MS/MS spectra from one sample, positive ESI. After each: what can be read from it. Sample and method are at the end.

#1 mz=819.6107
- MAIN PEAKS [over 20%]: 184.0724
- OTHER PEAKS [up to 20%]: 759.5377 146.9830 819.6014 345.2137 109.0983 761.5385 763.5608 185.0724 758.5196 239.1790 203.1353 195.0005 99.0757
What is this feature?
Tentatively the lipid PC O-40:7 (C48H84NO7P, [M+H]+). The selected precursor is its M+1 isotope peak. Confidence 0.52. Observed at 697 s.

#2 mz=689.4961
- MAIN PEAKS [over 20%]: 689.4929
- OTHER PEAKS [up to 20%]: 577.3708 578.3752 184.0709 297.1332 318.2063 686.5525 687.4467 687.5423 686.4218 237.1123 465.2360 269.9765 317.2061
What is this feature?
Unknown. Observed at 734 s.

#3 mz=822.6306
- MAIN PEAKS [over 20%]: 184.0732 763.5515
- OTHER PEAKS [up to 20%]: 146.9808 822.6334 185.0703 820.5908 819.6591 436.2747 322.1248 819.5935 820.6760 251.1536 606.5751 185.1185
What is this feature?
Tentatively the lipid PC O-40:5 (C48H88NO7P, [M+H]+). This scan alone may not settle the call. Confidence 0.69. Observed at 758 s.
Peaks: 606.5751: C39H76NO3+ | 822.6334: precursor

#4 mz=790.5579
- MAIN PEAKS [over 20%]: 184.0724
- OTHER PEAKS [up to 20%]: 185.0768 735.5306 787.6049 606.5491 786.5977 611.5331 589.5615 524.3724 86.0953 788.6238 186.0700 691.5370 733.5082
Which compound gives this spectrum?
C42H81NO10P+; most likely C42H80NO10P as [M+H]+. No structure assigned. Likely class: Glycerophospholipids. Confidence 0.86. Observed at 770 s.

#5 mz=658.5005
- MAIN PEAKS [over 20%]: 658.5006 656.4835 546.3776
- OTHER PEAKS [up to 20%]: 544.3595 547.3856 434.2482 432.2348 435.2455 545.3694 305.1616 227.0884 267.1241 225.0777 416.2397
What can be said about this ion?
Ranked ion formulas (unconfirmed): C40H68NO6+, score 0.28. Observed at 686 s.

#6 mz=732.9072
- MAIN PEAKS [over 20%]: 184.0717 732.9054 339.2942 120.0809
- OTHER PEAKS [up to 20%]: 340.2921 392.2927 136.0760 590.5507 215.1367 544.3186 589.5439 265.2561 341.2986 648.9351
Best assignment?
Small ions: 120.0809 C8H10N+. Possible markers: 120.0809 (phenylalanine immonium). Observed at 809 s.

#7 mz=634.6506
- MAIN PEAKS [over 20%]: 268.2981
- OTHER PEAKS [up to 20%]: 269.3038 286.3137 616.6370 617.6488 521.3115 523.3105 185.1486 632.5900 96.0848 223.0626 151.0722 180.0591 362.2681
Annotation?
C42H84NO2+; most likely C42H83NO2 as [M+H]+. No structure assigned. This scan alone may not settle the call. Confidence 0.90. Observed at 650 s.
Peaks: 268.2981: C18H38N+ | 616.6370: C42H82NO+ (H2O lost)
Chance of each structure for C42H83NO2 [M+H]+: CCCCCCCCC=CCCCCCCCCCCCCCC(=O)NCCCCCCCCCCCCCCCCCCO (in silico), p=5% | N-[(2S,3R)-3-hydroxyoctadecan-2-yl]tetracos-15-enamide, CCCCCCCCC=CCCCCCCCCCCCCCC(=O)NC(C)C(O)CCCCCCCCCCCCCCC, p=5% | CCCCCCCCC=CCCCCCCCCNC(=O)CCCCCCCCCCCCCCCCCCCCCCCO (in silico), p=5% | not listed, p=85%

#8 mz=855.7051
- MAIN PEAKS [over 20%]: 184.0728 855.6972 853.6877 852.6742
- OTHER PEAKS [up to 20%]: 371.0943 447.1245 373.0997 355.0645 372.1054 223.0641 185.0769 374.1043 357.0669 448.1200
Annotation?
Tentatively the lipid PC O-42:3 (C50H96NO7P, [M+H]+). The selected precursor is its M+1 isotope peak. Confidence 0.62. Observed at 687 s.

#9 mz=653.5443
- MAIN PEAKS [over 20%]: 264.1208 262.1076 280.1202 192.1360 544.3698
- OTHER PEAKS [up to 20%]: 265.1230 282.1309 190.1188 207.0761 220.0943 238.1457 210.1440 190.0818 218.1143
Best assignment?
Unassigned. Observed at 687 s.

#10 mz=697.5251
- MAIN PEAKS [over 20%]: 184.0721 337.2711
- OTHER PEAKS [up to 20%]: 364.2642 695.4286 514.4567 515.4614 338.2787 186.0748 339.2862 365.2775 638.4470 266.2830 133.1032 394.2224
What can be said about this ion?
Ion formula probably C37H75N2NaO6P+. This scan alone may not settle the call. Confidence 0.77. Observed at 631 s.

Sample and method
Sample origin: Homo sapiens
Acquired on: maXis
Study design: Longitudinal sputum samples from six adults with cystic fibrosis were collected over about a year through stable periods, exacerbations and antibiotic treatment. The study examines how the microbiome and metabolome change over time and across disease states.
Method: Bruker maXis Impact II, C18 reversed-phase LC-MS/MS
Extract: ethyl acetate and methanol
Clinical group: cystic fibrosis
Material: sputum
Project: Longitudinal CF Sputum Samples
